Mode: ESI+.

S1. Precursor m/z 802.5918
(146.9778,7)
(164.9515,8)
(177.8526,7)
(179.1353,8)
(184.0734,100) (C5H15NO4P+)
(185.0689,9)
(219.2342,7)
(282.2696,7)
(284.0093,8)
(353.2745,10)
(395.2687,9) (C23H40O3P+)
(497.3250,8) (C24H50O8P+)
(519.4927,8)
(617.5429,8)
(745.4879,8)
(798.7783,8)
(800.5745,9)
(800.6186,11)
Assignment: Tentatively the lipid PC 36:2;O (C44H84NO9P, [M+H]+). It comes off at 8.8 min.

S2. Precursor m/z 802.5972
(86.0979,9)
(145.0873,9)
(159.0766,11)
(184.0725,100) (C5H15NO4P+)
(185.0713,14)
(191.1046,8)
(194.1948,9)
(284.0023,9)
(353.2729,8)
(371.1606,8) (C18H28O6P+)
(438.2048,8)
(445.4039,8) (C30H53O2+)
(446.3358,9)
(606.8308,9)
(647.4904,9)
(784.5865,20) (C44H83NO8P+ (loss of H2O))
(799.6158,10)
(800.5848,9)
Assignment: C44H85NO9P+; most likely C44H84NO9P as [M+H]+. No structure assigned. Class: Glycerophospholipids. It comes off at 9.1 min.

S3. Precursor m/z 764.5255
(77.9870,10)
(109.1081,10)
(119.0855,9) (C9H11+)
(138.9052,11)
(184.0728,100) (C5H15NO4P+)
(185.0766,22)
(191.1047,11)
(313.1596,10) (C23H21O+)
(322.3226,10)
(343.7818,11)
(399.2547,9) (C25H35O4+)
(428.9909,9)
(623.5035,42) (C41H67O4+)
(623.5796,10)
(624.5042,20)
(625.5100,12)
(627.5392,12)
(762.4251,9)
Assignment: Ion formula C43H75NO8P+; adduct and structure open. Class: Glycerophospholipids. A better scan would help confirm this. It comes off at 9.4 min.

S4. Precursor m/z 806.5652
(97.1009,9) (C7H13+)
(142.1119,10)
(169.1003,7) (C13H13+)
(184.0732,100) (C5H15NO4P+)
(185.0752,22)
(313.2822,10)
(362.2905,8) (C19H40NO5+)
(373.2079,8)
(604.4329,8) (C32H63NO7P+)
(617.5027,8) (C39H70O3P+)
(621.4834,20) (C34H70O7P+)
(622.4805,13)
(624.5023,9)
(655.3354,8)
(659.5761,8)
(748.4371,8)
(762.4733,9)
(806.5641,11) (C46H81NO8P+ (precursor))
Assignment: Tentatively the lipid PC 38:6 (C46H80NO8P, [M+H]+). It comes off at 9.7 min.

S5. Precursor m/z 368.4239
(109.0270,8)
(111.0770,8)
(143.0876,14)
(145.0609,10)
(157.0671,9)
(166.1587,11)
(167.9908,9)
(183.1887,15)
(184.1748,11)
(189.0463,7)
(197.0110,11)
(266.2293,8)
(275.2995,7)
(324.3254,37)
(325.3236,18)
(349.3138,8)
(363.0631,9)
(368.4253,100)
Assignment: Ion formula probably C25H54N+. A better scan would help confirm this. It comes off at 10.0 min.

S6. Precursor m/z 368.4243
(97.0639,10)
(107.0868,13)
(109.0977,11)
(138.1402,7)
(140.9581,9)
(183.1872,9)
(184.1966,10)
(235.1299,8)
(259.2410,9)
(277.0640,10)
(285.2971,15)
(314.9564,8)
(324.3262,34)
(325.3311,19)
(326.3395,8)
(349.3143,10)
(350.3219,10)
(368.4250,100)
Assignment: Ion formula probably C25H54N+. A better scan would help confirm this. It comes off at 10.5 min.

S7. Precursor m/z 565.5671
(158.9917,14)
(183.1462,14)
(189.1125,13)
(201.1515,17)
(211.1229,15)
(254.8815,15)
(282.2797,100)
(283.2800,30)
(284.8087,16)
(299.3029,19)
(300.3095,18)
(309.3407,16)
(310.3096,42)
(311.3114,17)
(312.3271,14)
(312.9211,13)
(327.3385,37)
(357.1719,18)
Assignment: Ion formula probably C36H73N2O2+. Much of the strong signal is not assigned to this ion. It comes off at 10.7 min.

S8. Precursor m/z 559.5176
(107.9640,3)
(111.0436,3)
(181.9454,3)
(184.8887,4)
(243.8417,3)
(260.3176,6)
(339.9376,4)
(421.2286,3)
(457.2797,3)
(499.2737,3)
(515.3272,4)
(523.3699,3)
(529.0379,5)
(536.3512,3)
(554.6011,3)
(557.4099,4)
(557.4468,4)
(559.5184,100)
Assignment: Ion formula probably C34H68N2NaO2+. Another ion of the same compound would help confirm this. It comes off at 10.7 min.

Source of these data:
Acquired on: maXis
Preparation in this study: Tissue and swab extracts in ethanol-water (9:1) or methanol-water (1:1) with sulfa drug internal standards; reverse phase C18 LC-MS, ESI positive, maXis impact HD QTOF.
Method: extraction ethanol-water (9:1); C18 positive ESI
Run type: pooled QC
Project: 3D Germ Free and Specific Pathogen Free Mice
